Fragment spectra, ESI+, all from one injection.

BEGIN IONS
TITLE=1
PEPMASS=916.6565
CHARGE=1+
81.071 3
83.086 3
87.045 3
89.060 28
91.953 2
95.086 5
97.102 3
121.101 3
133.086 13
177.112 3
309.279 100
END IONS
[M+NH4]+ of C46H90O16; probably CCCCCCCCC=CCCCCCCCC(=O)OCCOCCOCCOCCOCCOCCOCCOCCOCCOCCOCCOCCOCCOCCO or a near isomer. RT 8.8 min.
Fragment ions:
  m/z 309.279 C20H37O2+
  m/z 133.086 C6H13O3+
  m/z 95.086 C7H11+
  m/z 89.060 C4H9O2+
Chance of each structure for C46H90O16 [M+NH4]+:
  0.75 CCCCCCCCC=CCCCCCCCC(=O)OCCOCCOCCOCCOCCOCCOCCOCCOCCOCCOCCOCCOCCOCCO
  0.25 something else

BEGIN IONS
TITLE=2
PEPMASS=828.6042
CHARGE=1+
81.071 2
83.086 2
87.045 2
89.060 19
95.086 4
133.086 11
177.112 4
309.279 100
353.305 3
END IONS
[M+NH4]+ of C42H82O14; a weak lead is CCCCCCCCC=CCCCCCCCC(=O)OCCOCCOCCOCCOCCOCCOCCOCCOCCOCCOCCOCCO or something close to it. RT 8.8 min.
Fragment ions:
  m/z 309.279 C20H37O2+
  m/z 133.086 C6H13O3+
  m/z 89.060 C4H9O2+
Chance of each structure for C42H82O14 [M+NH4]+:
  0.68 CCCCCCCCC=CCCCCCCCC(=O)OCCOCCOCCOCCOCCOCCOCCOCCOCCOCCOCCOCCO
  0.32 something else

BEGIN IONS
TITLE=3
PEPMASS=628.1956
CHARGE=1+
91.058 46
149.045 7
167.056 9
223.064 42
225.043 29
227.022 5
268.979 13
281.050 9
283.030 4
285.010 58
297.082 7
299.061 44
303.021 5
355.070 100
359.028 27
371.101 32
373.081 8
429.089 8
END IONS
Reads as siloxane background ion. RT 9.1 min.

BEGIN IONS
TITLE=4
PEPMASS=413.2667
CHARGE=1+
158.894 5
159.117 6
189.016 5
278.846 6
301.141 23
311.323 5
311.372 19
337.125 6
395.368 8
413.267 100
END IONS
[M+Na]+ of C24H38O4; a weak lead is Dioctyl Phthalate, CCCCCCCCOC(=O)c1ccccc1C(=O)OCCCCCCCC or something close to it. RT 9.6 min.

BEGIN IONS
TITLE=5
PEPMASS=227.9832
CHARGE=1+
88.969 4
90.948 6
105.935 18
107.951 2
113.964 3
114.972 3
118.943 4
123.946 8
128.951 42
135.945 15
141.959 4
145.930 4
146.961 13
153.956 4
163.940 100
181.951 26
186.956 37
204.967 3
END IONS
Reads as inorganic or metal-containing ion. RT 10.9 min.

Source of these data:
Mass spectrometer: Q Exactive
Run type: standard
Dose: 1 uM iron
Material: siderophore standard mixture
Project: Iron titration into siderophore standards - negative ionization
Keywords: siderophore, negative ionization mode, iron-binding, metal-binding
